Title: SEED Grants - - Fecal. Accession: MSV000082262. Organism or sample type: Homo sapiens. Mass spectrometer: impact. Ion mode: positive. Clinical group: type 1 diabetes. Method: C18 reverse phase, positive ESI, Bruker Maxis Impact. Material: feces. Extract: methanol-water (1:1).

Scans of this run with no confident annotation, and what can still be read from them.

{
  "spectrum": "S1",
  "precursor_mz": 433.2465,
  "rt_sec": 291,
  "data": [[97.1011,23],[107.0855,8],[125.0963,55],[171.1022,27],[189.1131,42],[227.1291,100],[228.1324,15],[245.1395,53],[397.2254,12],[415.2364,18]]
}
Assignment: Likely magnesium adduct ion: MgC18H39N3O5S+.

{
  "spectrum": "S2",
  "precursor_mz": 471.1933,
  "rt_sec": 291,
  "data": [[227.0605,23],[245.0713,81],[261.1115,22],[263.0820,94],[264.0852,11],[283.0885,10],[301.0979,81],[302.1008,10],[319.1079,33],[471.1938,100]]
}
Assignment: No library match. Candidate ion formulas, none certain: C28H27N2O5+ (score 0.21, explains 98%).

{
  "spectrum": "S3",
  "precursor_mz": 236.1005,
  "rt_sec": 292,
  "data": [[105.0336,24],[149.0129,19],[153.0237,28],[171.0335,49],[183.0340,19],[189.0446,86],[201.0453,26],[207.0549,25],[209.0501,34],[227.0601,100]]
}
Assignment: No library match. Formula: undetermined.

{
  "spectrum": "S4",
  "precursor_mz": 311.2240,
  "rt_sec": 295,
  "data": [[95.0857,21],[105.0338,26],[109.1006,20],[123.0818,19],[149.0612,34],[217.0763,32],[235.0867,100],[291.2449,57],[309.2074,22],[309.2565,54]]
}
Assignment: Best ion formula, uncertain: C18H31O4+. Much of the strong signal is not assigned to this ion.

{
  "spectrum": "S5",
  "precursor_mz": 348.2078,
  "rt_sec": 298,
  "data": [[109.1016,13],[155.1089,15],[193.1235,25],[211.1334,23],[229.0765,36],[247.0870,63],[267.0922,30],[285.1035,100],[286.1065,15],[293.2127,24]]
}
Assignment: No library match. Formula: undetermined.

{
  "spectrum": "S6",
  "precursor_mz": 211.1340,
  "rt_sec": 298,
  "data": [[77.0393,11,"C6H5+"],[79.0547,13,"C6H7+"],[81.0334,11,"C5H5O+"],[83.0490,10,"C5H7O+"],[91.0547,17,"C7H7+"],[95.0501,19,"C6H7O+"],[105.0348,100,"C7H5O+"],[105.0694,13,"C8H9+"],[119.0848,10,"C9H11+ (loss of C3H8O3)"],[149.0598,48,"C9H9O2+ (loss of C3H10O)"]]
}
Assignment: Likely formula C12H18O3 ([M+H]+, ion C12H19O3+).

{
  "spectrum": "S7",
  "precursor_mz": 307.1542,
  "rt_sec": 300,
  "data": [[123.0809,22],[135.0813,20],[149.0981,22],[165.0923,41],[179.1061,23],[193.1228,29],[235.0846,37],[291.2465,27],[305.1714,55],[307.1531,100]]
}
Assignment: Best ion formula, uncertain: C17H23O5+.

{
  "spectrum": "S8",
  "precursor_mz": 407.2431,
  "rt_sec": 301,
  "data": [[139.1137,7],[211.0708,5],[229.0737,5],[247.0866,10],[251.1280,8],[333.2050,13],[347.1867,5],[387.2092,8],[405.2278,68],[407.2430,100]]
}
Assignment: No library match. Formula: undetermined. Small ions: 139.1137 C9H15O+.
